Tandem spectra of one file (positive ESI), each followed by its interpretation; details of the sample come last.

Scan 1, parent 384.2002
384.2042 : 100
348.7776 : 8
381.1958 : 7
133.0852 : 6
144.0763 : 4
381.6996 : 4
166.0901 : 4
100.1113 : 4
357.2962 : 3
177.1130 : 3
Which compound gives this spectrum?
By mass alone: 100.1113 C6H14N+. Eluted at 324 s.

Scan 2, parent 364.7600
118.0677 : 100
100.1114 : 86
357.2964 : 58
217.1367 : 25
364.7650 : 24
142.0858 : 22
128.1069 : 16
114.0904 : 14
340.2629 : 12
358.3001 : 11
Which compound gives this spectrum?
By mass alone: 100.1114 C6H14N+. Eluted at 339 s.

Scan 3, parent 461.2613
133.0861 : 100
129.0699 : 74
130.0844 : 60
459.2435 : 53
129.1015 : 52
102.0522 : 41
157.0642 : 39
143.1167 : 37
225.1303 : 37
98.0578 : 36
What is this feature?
Ranked ion formulas (unconfirmed): C25H37N2O6+ (score 0.14, explains 65%). Eluted at 350 s.

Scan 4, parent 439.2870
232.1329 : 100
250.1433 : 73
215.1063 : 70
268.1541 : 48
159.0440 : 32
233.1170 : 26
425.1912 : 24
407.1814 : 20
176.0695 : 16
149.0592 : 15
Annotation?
Ion formula probably C22H39N4O5+. Eluted at 310 s.
Peaks:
m/z 268.1541 C14H22NO4+
m/z 250.1433 C14H20NO3+
m/z 233.1170 C14H17O3+
m/z 232.1329 C14H18NO2+
m/z 215.1063 C14H15O2+
m/z 176.0695 C10H10NO2+
m/z 159.0440 C10H7O2+
m/z 149.0592 C9H9O2+

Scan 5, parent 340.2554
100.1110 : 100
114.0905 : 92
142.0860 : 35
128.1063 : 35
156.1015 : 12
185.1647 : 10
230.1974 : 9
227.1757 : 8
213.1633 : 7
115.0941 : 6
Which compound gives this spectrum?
Ranked ion formulas (unconfirmed): C18H34N3O3+ (score 0.16, explains 87%). By mass alone: 100.1110 C6H14N+. Eluted at 314 s.

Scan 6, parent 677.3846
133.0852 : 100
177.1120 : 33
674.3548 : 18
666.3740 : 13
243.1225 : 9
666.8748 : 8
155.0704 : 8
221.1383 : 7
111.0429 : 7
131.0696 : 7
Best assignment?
Ranked ion formulas (unconfirmed): C37H57O11+ (score 0.13, explains 75%). Eluted at 354 s.

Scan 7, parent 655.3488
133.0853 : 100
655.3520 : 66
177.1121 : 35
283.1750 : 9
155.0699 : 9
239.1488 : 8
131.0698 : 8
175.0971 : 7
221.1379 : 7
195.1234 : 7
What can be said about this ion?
Likely formula C30H54O15 ([M+H]+, ion C30H55O15+). Eluted at 352 s.
Peaks:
m/z 283.1750 C12H27O7+
m/z 239.1488 C10H23O6+
m/z 221.1379 C10H21O5+
m/z 195.1234 C8H19O5+
m/z 177.1121 C8H17O4+
m/z 175.0971 C8H15O4+
m/z 155.0699 C8H11O3+
m/z 133.0853 C6H13O3+
m/z 131.0698 C6H11O3+

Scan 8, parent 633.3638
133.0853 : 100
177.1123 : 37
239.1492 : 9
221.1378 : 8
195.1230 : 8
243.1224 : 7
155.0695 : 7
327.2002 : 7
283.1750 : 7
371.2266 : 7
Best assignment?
Ion formula probably C28H57O15+. This scan alone may not settle the call. Eluted at 351 s.
Peaks:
m/z 371.2266 C16H35O9+
m/z 327.2002 C14H31O8+
m/z 283.1750 C12H27O7+
m/z 243.1224 C12H19O5+
m/z 239.1492 C10H23O6+
m/z 221.1378 C10H21O5+
m/z 195.1230 C8H19O5+
m/z 177.1123 C8H17O4+
m/z 155.0695 C8H11O3+
m/z 133.0853 C6H13O3+
Candidates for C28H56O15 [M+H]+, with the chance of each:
COC(=O)CCOCCOCCOCCOCCOCCOCCOCCOCCOCCOCCOCCOCCO (0.24)
CC(=O)OCCOCCOCCOCCOCCOCCOCCOCCOCCOCCOCCOCCOCCO (0.06)
not listed (0.70)

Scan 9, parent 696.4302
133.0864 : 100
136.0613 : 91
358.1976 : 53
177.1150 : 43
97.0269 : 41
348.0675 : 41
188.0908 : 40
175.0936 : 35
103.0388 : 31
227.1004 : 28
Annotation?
Ion formula probably C30H66NO16+. This scan alone may not settle the call. Eluted at 322 s.
Peaks:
m/z 358.1976 C21H28NO4+
m/z 188.0908 C8H14NO4+
m/z 175.0936 C8H15O4+
m/z 133.0864 C6H13O3+
m/z 103.0388 C4H7O3+
m/z 97.0269 C5H5O2+

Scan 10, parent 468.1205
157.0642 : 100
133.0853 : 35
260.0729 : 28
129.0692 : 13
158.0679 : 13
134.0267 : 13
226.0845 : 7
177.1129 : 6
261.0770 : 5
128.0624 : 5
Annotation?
Ranked ion formulas (unconfirmed): C23H22N3O6S+ (score 0.08, explains 97%). Eluted at 354 s.

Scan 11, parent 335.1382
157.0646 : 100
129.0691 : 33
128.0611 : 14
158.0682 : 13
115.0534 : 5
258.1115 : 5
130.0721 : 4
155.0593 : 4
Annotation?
Ranked ion formulas (unconfirmed): C20H19N2O3+ (score 0.26, explains 94%). Eluted at 352 s.

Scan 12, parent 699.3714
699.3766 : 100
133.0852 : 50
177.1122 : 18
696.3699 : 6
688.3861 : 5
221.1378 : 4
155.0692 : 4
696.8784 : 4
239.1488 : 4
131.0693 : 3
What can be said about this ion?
Ranked ion formulas (unconfirmed): C39H55O11+ (score 0.09, explains 74%). Eluted at 357 s.

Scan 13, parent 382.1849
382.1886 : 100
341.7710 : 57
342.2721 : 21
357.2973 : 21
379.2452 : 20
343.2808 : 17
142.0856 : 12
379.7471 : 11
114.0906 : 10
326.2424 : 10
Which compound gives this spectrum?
Ion formula probably C19H28NO7+. This scan alone may not settle the call. Some main peaks are unassigned, so the spectrum may be mixed. Eluted at 316 s.

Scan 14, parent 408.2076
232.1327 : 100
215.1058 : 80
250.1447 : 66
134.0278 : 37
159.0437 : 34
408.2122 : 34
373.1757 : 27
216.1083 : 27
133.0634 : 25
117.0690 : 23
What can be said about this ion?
Likely formula C20H29N3O6 ([M+H]+, ion C20H30N3O6+). Eluted at 347 s.
Peaks:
m/z 408.2122 precursor
m/z 373.1757 C20H25N2O5+ loss of H2O + NH3
m/z 232.1327 C14H18NO2+
m/z 215.1058 C14H15O2+
m/z 159.0437 C10H7O2+
m/z 133.0634 C9H9O+
m/z 117.0690 C9H9+
Candidates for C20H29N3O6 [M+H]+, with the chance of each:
CC(C)CC(NC(=O)CC(O)C(N)CC(N)=O)C1Cc2cccc(O)c2C(=O)O1 (in silico) (0.11)
not listed (0.89)

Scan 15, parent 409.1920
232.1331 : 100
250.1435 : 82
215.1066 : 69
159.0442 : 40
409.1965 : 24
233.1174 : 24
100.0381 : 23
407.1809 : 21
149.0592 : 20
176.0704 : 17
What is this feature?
Likely formula C20H28N2O7 ([M+H]+, ion C20H29N2O7+). Eluted at 356 s.
Peaks:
m/z 409.1965 precursor
m/z 250.1435 C14H20NO3+
m/z 233.1174 C14H17O3+
m/z 232.1331 C14H18NO2+
m/z 215.1066 C14H15O2+
m/z 176.0704 C10H10NO2+
m/z 159.0442 C10H7O2+
m/z 149.0592 C9H9O2+
m/z 100.0381 C4H6NO2+
Candidates, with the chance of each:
Bacillcoumacin B, CC(=O)NCC(O)C(O)C(=O)NC(CC(C)C)C1Cc2cccc(O)c2C(=O)O1 as [M+H]+ (0.06)
Bacillcoumacin D, CC(C)CC(NC(=O)C(O)C1CCC(=O)O1)C1Cc2cccc(O)c2C(=O)O1 as [M+NH4]+ (0.04)
not listed (0.90)

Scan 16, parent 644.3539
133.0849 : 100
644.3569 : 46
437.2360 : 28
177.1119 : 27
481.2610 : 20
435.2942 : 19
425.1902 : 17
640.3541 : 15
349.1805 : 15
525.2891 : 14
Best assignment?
Ranked ion formulas (unconfirmed): C39H50NO7+ (score 0.09, explains 91%). Eluted at 353 s.

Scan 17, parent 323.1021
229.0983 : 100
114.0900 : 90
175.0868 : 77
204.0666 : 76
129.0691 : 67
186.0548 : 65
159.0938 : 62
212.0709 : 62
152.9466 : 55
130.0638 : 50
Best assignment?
Ranked ion formulas (unconfirmed): C18H15N2O4+ (score 0.20, explains 90%). Eluted at 317 s.

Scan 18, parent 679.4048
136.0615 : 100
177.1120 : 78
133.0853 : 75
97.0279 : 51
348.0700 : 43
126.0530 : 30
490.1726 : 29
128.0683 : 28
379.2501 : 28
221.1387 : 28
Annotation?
Ion formula probably C30H63O16+. This scan alone may not settle the call. Eluted at 322 s.

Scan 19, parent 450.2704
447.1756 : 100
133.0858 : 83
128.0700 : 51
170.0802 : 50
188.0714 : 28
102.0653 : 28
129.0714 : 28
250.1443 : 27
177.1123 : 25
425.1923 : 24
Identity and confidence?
No annotation. Eluted at 349 s.

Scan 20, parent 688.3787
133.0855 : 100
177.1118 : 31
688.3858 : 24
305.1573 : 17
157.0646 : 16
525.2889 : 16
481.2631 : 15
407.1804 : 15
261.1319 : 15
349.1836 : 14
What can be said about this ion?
Ranked ion formulas (unconfirmed): C41H54NO8+ (score 0.12, explains 97%). Eluted at 359 s.

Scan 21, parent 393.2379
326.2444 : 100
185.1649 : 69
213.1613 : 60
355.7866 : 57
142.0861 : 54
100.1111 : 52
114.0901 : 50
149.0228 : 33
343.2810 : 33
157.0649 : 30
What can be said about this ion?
By mass alone: 100.1111 C6H14N+. Eluted at 337 s.

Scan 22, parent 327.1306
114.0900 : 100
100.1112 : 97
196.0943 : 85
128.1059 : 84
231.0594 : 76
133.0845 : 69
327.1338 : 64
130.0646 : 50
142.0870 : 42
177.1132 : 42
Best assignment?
Ranked ion formulas (unconfirmed): C18H19N2O4+ (score 0.40, explains 86%). By mass alone: 142.0870 C7H12NO2+, 100.1112 C6H14N+. Eluted at 311 s.

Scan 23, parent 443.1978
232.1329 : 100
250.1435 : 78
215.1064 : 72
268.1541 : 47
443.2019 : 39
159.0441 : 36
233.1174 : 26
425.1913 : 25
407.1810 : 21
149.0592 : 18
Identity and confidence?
Likely Amicoumacin B, CC(C)CC(NC(=O)C(O)C(O)C(N)CC(=O)O)C(O)Cc1cccc(O)c1C(=O)O (C20H30N2O9, [M+H]+). Class: Carboxylic acids and derivatives. Eluted at 308 s.
Peaks:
m/z 443.2019 precursor
m/z 425.1913 C20H29N2O8+ loss of H2O
m/z 407.1810 C20H27N2O7+ loss of 2 H2O
m/z 268.1541 C14H22NO4+ from *NC(CC(C)C)C(O)Cc1cccc(O)c1C(=O)O
m/z 250.1435 C14H20NO3+
m/z 233.1174 C14H17O3+
m/z 232.1329 C14H18NO2+
m/z 215.1064 C14H15O2+
m/z 159.0441 C10H7O2+
m/z 149.0592 C9H9O2+
Candidates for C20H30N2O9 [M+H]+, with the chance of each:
Amicoumacin B, CC(C)CC(NC(=O)C(O)C(O)C(N)CC(=O)O)C(O)Cc1cccc(O)c1C(=O)O (0.74)
not listed (0.26)

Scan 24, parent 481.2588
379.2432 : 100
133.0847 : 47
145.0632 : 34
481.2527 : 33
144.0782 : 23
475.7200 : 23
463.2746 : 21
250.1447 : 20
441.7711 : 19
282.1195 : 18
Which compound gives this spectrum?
Ion formula probably C20H42NaO11+. This scan alone may not settle the call. Eluted at 344 s.

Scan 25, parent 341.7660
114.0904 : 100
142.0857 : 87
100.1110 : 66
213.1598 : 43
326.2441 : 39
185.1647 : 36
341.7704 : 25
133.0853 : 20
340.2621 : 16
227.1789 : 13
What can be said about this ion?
By mass alone: 100.1110 C6H14N+. Eluted at 318 s.

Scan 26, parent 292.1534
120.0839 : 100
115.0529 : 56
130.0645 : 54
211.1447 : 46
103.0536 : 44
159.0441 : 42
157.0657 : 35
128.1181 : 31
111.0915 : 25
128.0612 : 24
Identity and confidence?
Likely formula C13H25NO4S ([M+H]+, ion C13H26NO4S+). This scan alone may not settle the call. Eluted at 327 s.
Peaks:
m/z 130.0645 C9H8N+
m/z 120.0839 C5H14NS+
m/z 115.0529 C9H7+
m/z 103.0536 C8H7+
Candidates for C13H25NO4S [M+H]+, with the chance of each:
NC(CCSCCCCCCCCC(=O)O)C(=O)O (in silico) (0.14)
not listed (0.86)

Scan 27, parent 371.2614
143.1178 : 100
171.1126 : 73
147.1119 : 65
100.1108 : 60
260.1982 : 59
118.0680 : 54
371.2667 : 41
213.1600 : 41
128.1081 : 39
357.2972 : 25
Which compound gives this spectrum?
Ranked ion formulas (unconfirmed): C18H35N4O4+ (score 0.13, explains 79%). By mass alone: 128.1081 C7H14NO+, 100.1108 C6H14N+. Eluted at 353 s.

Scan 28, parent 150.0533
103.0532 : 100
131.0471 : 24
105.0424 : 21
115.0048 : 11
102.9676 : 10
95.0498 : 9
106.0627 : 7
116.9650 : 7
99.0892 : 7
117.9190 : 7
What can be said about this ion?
Ion formula probably C8H8NO2+. Eluted at 310 s.

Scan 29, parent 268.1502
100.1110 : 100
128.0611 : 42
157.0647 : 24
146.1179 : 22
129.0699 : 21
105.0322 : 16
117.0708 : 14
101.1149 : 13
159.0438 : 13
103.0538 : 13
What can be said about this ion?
Ranked ion formulas (unconfirmed): C14H22NO4+ (score 0.16, explains 75%). By mass alone: 100.1110 C6H14N+. Eluted at 312 s.

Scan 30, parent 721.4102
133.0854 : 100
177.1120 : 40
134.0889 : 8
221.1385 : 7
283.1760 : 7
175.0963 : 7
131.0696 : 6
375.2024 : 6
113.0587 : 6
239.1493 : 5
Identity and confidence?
Ranked ion formulas (unconfirmed): C39H61O12+ (score 0.27, explains 95%). Eluted at 362 s.

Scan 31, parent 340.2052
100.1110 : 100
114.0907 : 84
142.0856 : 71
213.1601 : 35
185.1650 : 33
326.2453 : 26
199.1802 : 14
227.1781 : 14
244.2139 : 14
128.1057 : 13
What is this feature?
By mass alone: 100.1110 C6H14N+. Eluted at 321 s.

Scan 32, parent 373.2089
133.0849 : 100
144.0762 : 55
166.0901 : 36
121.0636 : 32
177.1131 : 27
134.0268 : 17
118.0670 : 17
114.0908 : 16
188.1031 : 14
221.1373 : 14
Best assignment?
Not annotated. Eluted at 326 s.

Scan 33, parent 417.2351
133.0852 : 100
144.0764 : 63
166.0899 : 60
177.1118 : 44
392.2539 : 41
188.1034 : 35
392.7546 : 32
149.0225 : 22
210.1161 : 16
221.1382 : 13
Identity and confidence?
Likely formula C23H32N2O5 ([M+H]+, ion C23H33N2O5+). Eluted at 335 s.
Peaks:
m/z 149.0225 C8H5O3+

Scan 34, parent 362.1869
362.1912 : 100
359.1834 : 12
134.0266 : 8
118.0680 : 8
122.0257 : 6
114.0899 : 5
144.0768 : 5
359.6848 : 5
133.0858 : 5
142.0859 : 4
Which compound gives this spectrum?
No confident match or formula. Eluted at 319 s.

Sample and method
Organism or sample type: Photorhabdus or Xenorhabdus
Mass spectrometer: impact
Study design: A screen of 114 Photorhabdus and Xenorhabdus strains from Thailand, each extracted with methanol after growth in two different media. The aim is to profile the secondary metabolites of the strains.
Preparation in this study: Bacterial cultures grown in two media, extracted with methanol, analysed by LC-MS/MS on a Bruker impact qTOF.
Material: bacterial culture extract
Extract: methanol
Method: Bruker impact qTOF LC-MS/MS
Study: PhotoXeno Thai screen
